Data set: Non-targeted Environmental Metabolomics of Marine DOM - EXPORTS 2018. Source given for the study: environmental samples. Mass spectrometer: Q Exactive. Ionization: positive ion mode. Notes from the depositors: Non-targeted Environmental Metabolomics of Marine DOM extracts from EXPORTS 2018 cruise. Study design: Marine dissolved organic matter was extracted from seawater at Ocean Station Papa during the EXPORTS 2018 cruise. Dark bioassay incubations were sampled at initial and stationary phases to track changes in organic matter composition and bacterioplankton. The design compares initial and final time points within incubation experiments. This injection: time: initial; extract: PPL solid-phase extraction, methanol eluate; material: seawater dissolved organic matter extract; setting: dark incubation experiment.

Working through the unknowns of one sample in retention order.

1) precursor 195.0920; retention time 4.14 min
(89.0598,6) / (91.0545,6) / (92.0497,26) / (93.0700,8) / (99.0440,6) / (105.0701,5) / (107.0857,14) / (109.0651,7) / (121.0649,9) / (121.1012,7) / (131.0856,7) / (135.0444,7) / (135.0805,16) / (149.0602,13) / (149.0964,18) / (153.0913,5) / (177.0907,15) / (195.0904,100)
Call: Composition C13H11N2+; not identified further.

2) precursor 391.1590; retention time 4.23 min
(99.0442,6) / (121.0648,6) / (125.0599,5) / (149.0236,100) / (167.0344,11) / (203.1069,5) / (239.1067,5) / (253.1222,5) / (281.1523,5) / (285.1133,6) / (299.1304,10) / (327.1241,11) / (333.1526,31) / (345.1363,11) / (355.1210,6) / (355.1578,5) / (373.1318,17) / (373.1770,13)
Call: Fragments with one fitting formula: 121.0648 C8H9O+, 99.0442 C5H7O2+.

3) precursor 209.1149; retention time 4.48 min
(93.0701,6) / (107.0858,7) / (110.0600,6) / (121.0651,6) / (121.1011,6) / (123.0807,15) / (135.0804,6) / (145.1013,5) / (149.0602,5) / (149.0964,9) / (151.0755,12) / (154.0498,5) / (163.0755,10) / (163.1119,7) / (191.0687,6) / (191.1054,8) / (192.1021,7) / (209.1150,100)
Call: Best ion formula, uncertain: C10H18NaO3+. The call may need more than this one scan.
Assigned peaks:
93.0701 C7H9+
107.0858 C8H11+
121.0651 C8H9O+ (loss of C2H9NaO2)
121.1011 C9H13+ (loss of CH5NaO3)
135.0804 C9H11O+ (loss of CH7NaO2)
149.0964 C10H13O+ (loss of H5NaO2)
191.1054 C10H16NaO2+ (loss of H2O)
209.1150 precursor
